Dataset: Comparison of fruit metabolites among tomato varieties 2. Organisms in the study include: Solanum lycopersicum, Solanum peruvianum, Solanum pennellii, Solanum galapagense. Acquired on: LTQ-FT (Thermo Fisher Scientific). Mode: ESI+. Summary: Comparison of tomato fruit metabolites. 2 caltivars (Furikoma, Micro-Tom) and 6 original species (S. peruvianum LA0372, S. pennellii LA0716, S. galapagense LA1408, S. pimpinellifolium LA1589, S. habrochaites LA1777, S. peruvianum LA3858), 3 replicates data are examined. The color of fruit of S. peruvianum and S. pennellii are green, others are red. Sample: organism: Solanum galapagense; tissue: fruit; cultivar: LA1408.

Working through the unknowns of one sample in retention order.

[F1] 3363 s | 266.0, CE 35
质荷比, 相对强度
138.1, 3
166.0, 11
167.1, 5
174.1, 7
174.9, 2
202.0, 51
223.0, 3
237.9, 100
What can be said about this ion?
Reads as inorganic or metal-containing ion. A better scan would help confirm this. Estimated probability 0.78.

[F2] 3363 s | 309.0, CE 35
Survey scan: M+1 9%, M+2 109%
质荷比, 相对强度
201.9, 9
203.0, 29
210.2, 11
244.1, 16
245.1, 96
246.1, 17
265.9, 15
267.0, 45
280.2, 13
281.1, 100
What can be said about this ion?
Reads as inorganic or metal-containing ion. A better scan would help confirm this. Estimated probability 0.78.

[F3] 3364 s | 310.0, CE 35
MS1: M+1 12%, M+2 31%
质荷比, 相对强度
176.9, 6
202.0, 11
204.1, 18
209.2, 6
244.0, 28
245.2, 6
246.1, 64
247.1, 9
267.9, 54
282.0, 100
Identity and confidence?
Reads as inorganic or metal-containing ion. A better scan would help confirm this. Estimated probability 0.78.

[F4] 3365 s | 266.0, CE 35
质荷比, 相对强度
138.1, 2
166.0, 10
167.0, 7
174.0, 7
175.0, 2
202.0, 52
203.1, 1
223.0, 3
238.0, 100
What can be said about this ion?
Reads as inorganic or metal-containing ion. A better scan would help confirm this. Estimated probability 0.78.

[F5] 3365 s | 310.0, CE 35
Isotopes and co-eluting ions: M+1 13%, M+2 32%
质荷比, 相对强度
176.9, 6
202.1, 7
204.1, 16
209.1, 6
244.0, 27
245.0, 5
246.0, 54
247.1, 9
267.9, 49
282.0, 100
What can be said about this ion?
Reads as inorganic or metal-containing ion. Estimated probability 0.80.

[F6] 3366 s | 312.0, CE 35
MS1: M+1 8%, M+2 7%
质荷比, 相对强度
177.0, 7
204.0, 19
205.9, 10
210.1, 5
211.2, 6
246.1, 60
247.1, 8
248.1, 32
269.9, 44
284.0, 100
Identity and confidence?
Reads as inorganic or metal-containing ion. A better scan would help confirm this. Estimated probability 0.78.

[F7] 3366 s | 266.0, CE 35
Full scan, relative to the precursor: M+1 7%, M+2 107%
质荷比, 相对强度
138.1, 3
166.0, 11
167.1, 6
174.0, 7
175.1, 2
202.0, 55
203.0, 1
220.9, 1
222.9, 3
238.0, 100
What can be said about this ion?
Reads as inorganic or metal-containing ion. A better scan would help confirm this. Estimated probability 0.78.

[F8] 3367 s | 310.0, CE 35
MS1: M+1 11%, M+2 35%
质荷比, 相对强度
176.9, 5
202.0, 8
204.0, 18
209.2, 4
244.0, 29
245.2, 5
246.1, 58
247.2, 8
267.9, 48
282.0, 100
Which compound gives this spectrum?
Reads as inorganic or metal-containing ion. A better scan would help confirm this. Estimated probability 0.78.

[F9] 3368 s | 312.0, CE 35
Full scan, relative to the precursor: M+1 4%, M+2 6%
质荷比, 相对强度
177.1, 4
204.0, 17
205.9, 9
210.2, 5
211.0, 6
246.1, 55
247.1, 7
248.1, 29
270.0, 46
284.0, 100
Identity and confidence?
Reads as inorganic or metal-containing ion. A better scan would help confirm this. Estimated probability 0.78.

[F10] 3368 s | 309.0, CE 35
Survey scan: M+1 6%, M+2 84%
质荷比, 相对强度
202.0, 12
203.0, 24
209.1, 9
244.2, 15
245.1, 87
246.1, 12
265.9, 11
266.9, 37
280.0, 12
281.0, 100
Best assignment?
Reads as inorganic or metal-containing ion. A better scan would help confirm this. Estimated probability 0.78.

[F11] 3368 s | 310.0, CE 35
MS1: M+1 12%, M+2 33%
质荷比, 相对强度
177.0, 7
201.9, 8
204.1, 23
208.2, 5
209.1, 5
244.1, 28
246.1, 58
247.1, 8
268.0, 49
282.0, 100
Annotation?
Reads as inorganic or metal-containing ion. A better scan would help confirm this. Estimated probability 0.78.

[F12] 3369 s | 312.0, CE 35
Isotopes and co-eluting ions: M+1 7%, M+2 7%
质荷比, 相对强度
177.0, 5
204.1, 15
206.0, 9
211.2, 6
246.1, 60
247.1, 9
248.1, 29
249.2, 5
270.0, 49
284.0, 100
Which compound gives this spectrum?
Reads as inorganic or metal-containing ion. A better scan would help confirm this. Estimated probability 0.78.

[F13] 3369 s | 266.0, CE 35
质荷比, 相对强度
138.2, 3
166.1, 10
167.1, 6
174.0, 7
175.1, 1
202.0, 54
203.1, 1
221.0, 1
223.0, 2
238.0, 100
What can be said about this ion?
Reads as inorganic or metal-containing ion. A better scan would help confirm this. Estimated probability 0.78.

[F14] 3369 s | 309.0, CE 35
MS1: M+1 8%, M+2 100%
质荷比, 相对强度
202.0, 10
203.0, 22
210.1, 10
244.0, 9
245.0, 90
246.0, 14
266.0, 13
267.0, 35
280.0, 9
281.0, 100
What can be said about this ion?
Reads as inorganic or metal-containing ion. A better scan would help confirm this. Estimated probability 0.78.

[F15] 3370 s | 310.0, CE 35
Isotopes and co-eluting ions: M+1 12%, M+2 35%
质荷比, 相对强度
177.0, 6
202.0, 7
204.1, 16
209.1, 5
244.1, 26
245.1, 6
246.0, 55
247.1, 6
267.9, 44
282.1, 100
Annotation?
Reads as inorganic or metal-containing ion. A better scan would help confirm this. Estimated probability 0.78.

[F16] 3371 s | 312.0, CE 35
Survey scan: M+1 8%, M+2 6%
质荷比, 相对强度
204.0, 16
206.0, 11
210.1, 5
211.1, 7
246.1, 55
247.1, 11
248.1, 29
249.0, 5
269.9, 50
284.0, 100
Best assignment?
Reads as inorganic or metal-containing ion. A better scan would help confirm this. Estimated probability 0.78.

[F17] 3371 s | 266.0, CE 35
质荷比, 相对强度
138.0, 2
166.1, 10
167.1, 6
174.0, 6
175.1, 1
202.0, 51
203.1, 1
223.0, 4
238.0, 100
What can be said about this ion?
Reads as inorganic or metal-containing ion. A better scan would help confirm this. Estimated probability 0.77.

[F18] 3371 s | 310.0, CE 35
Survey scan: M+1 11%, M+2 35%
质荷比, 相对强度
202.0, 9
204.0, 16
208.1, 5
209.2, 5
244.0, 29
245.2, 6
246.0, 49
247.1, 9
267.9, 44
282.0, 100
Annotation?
Reads as inorganic or metal-containing ion. A better scan would help confirm this. Estimated probability 0.78.

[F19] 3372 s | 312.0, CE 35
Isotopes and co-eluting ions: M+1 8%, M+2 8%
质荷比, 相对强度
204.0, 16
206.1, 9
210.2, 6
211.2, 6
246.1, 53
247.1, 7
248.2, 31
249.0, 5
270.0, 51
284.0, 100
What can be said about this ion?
Reads as inorganic or metal-containing ion. A better scan would help confirm this. Estimated probability 0.78.

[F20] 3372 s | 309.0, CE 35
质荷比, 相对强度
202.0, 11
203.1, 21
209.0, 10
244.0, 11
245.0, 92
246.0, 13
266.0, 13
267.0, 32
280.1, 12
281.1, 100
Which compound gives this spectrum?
Reads as inorganic or metal-containing ion. A better scan would help confirm this. Estimated probability 0.78.

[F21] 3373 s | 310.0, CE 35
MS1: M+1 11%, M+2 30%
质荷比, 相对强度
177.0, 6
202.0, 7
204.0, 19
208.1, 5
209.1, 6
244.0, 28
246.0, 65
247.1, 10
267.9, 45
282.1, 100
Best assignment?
Reads as inorganic or metal-containing ion. A better scan would help confirm this. Estimated probability 0.78.

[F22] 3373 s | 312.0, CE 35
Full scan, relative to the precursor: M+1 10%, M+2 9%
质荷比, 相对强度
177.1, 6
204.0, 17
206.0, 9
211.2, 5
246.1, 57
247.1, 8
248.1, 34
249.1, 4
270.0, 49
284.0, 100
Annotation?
Reads as inorganic or metal-containing ion. A better scan would help confirm this. Estimated probability 0.78.

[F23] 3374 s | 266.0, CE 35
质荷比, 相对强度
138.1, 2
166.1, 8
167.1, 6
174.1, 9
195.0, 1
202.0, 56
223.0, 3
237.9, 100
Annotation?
Reads as inorganic or metal-containing ion. A better scan would help confirm this. Estimated probability 0.78.

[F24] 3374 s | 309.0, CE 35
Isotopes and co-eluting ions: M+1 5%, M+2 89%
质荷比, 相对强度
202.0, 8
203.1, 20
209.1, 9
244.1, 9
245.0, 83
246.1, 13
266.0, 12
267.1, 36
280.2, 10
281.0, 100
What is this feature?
Reads as inorganic or metal-containing ion. A better scan would help confirm this. Estimated probability 0.78.

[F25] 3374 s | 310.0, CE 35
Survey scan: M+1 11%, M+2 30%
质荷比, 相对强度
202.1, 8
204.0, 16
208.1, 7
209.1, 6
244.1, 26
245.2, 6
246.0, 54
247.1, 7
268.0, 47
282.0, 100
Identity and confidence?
Reads as inorganic or metal-containing ion. A better scan would help confirm this. Estimated probability 0.78.

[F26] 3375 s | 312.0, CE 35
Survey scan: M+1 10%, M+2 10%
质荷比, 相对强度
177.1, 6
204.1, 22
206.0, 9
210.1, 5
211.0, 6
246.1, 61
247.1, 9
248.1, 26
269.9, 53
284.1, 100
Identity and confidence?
Reads as inorganic or metal-containing ion. A better scan would help confirm this. Estimated probability 0.78.

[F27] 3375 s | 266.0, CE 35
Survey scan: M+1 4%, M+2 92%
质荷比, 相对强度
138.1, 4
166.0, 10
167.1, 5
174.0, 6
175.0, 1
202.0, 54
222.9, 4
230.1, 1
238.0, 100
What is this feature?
Reads as inorganic or metal-containing ion. Estimated probability 0.80.

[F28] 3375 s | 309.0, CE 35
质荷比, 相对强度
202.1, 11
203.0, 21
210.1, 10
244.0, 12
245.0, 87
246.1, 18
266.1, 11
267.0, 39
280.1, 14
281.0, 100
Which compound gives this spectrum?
Reads as inorganic or metal-containing ion. A better scan would help confirm this. Estimated probability 0.78.

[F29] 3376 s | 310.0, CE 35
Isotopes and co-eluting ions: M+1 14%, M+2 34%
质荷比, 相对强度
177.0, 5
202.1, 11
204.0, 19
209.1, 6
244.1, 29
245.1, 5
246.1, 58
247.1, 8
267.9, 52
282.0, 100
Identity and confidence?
Reads as inorganic or metal-containing ion. A better scan would help confirm this. Estimated probability 0.78.

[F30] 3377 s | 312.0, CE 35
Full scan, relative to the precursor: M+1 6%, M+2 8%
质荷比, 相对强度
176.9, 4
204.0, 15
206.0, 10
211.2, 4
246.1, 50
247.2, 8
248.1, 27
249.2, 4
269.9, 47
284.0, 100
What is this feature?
Reads as inorganic or metal-containing ion. A better scan would help confirm this. Estimated probability 0.78.

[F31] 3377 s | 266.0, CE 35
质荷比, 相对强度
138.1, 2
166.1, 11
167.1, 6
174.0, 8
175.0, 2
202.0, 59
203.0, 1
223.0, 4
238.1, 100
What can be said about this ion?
Reads as inorganic or metal-containing ion. A better scan would help confirm this. Estimated probability 0.78.

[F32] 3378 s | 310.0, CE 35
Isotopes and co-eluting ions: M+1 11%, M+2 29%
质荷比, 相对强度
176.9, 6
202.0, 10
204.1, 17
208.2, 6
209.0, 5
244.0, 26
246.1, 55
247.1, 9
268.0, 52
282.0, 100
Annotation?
Reads as inorganic or metal-containing ion. A better scan would help confirm this. Estimated probability 0.78.

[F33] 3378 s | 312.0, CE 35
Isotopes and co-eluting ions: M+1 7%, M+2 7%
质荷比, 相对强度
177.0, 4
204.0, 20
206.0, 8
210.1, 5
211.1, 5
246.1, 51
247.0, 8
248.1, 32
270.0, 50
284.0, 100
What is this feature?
Reads as inorganic or metal-containing ion. A better scan would help confirm this. Estimated probability 0.78.

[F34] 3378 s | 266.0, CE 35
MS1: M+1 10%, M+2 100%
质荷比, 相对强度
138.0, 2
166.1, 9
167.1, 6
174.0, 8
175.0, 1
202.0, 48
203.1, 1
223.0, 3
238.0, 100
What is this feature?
Reads as inorganic or metal-containing ion. A better scan would help confirm this. Estimated probability 0.78.
